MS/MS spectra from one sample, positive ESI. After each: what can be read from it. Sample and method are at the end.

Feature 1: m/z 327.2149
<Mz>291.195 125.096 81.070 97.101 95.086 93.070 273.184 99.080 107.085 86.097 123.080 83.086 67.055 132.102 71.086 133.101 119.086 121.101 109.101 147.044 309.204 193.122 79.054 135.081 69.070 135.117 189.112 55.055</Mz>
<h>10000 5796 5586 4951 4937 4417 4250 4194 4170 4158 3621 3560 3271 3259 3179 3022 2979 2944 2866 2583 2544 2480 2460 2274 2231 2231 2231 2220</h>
Neutral losses: H2O to 309.204, 2 H2O to 291.195, 3 H2O to 273.184. Fragments with one fitting formula: 135.117 C10H15+, 135.081 C9H11O+, 133.101 C10H13+, 121.101 C9H13+, 119.086 C9H11+, 109.101 C8H13+, 107.085 C8H11+, 97.101 C7H13+, 95.086 C7H11+, 93.070 C7H9+, 86.097 C5H12N+, 83.086 C6H11+, 81.070 C6H9+, 79.054 C6H7+, 71.086 C5H11+, 69.070 C5H9+, 67.055 C5H7+, 55.055 C4H7+. No confident formula. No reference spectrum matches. Observed at 4.0 min.

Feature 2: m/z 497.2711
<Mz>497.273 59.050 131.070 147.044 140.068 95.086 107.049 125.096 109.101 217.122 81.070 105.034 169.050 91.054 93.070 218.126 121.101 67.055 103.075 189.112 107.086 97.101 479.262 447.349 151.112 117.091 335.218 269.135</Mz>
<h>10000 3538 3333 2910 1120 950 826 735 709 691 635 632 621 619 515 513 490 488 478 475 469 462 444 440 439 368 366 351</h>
Neutral losses: H2O to 479.262, C6H10O5 to 335.218. Fragments with one fitting formula: 151.112 C10H15O+, 131.070 C6H11O3+, 125.096 C8H13O+, 121.101 C9H13+, 109.101 C8H13+, 107.086 C8H11+, 103.075 C5H11O2+, 97.101 C7H13+, 95.086 C7H11+, 93.070 C7H9+, 91.054 C7H7+, 81.070 C6H9+, 67.055 C5H7+, 59.050 C3H7O+. No confident formula. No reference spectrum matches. Observed at 4.0 min.

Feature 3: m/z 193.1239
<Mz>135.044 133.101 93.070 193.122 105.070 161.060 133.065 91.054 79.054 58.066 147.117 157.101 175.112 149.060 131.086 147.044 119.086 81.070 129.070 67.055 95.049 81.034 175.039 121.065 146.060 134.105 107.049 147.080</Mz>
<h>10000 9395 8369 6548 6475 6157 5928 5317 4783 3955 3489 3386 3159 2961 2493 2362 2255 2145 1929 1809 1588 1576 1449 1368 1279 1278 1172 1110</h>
Fragments with one fitting formula: 147.117 C11H15+, 133.101 C10H13+, 131.086 C10H11+, 119.086 C9H11+, 105.070 C8H9+, 93.070 C7H9+, 91.054 C7H7+, 81.070 C6H9+, 81.034 C5H5O+, 79.054 C6H7+, 67.055 C5H7+, 58.066 C3H8N+. No confident formula. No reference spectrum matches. Observed at 4.0 min.

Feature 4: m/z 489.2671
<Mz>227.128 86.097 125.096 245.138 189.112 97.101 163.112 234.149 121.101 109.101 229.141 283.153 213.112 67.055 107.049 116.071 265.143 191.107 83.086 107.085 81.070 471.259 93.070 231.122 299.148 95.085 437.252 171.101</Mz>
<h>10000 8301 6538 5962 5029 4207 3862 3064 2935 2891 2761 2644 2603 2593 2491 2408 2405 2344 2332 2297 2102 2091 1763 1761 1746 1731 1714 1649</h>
Possibly a dimer of the ion at 245.138. Fragments with one fitting formula: 121.101 C9H13+, 116.071 C5H10NO2+, 109.101 C8H13+, 107.085 C8H11+, 97.101 C7H13+, 95.085 C7H11+, 93.070 C7H9+, 86.097 C5H12N+, 83.086 C6H11+, 81.070 C6H9+, 67.055 C5H7+. No confident formula. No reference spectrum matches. Observed at 4.0 min.

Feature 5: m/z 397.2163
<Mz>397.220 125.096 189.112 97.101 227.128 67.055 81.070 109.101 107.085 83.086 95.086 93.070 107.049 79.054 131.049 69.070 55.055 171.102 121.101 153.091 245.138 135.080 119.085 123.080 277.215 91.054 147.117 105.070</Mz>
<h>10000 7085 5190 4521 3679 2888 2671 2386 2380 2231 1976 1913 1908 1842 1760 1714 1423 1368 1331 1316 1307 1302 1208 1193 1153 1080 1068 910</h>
Fragments with one fitting formula: 171.102 C9H15O3+, 147.117 C11H15+, 121.101 C9H13+, 119.085 C9H11+, 109.101 C8H13+, 107.085 C8H11+, 105.070 C8H9+, 97.101 C7H13+, 95.086 C7H11+, 93.070 C7H9+, 91.054 C7H7+, 83.086 C6H11+, 81.070 C6H9+, 79.054 C6H7+, 69.070 C5H9+, 67.055 C5H7+, 55.055 C4H7+. No confident formula. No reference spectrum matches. Observed at 3.9 min.

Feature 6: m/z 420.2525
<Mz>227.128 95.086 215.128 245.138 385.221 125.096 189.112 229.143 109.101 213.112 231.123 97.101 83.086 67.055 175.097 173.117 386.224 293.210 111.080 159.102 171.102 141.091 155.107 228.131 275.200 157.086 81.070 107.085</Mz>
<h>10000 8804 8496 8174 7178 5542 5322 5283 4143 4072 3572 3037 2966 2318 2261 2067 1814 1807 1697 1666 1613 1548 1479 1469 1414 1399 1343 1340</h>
Fragments with one fitting formula: 157.086 C8H13O3+, 109.101 C8H13+, 107.085 C8H11+, 97.101 C7H13+, 95.086 C7H11+, 83.086 C6H11+, 81.070 C6H9+, 67.055 C5H7+. No confident formula. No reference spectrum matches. Observed at 3.9 min.

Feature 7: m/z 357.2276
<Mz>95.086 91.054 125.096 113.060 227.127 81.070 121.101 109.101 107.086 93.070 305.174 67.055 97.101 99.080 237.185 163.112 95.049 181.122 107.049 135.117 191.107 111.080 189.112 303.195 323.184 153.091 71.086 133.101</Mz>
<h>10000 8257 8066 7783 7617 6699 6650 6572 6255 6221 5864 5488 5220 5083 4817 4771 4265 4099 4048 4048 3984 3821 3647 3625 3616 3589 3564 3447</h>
<ion>"C7H11+" "C7H7+" "C8H13O+" "C6H9O2+" "C12H19O4+ (C7H14O2 lost)" "C6H9+" "C9H13+" "C8H13+" "C8H11+" "C7H9+" "C18H25O4+ (CH8O2 lost)" "C5H7+" "C7H13+" "C6H11O+" "C15H25O2+ (C4H8O4 lost)" "C11H15O+ (C8H18O5 lost)" "C6H7O+" "C11H17O2+ (C8H16O4 lost)" "C7H7O+" "C10H15+" "C12H15O2+ (C7H18O4 lost)" "C7H11O+" "C9H17O4+ (C10H16O2 lost)" "C19H27O3+ (3 H2O lost)" "C18H27O5+ (CH6O lost)" "C9H13O2+" "C5H11+" "C10H13+"</ion>
Tentative composition C19H33O6+. This ion alone may not settle the call. (p = 0.87). Observed at 4.0 min.

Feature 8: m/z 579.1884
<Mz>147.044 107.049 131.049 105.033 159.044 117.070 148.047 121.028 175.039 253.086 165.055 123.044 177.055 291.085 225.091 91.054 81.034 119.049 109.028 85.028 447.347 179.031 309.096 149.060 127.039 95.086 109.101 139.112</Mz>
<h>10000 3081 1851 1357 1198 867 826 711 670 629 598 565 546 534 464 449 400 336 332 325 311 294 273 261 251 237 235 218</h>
Fragments with one fitting formula: 117.070 C9H9+. Candidate ion formulas, none certain: C24H35O16+, score 0.17; C31H31O11+, score 0.10. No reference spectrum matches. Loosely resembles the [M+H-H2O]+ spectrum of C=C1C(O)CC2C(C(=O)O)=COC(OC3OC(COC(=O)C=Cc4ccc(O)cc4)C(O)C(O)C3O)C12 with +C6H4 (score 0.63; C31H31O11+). Observed at 4.0 min.

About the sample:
Species: Mus musculus
Acquired on: Q Exactive
Strain: C57BL/6N
Material: feces
Method: C18 UHPLC, Q Exactive, positive mode
Study: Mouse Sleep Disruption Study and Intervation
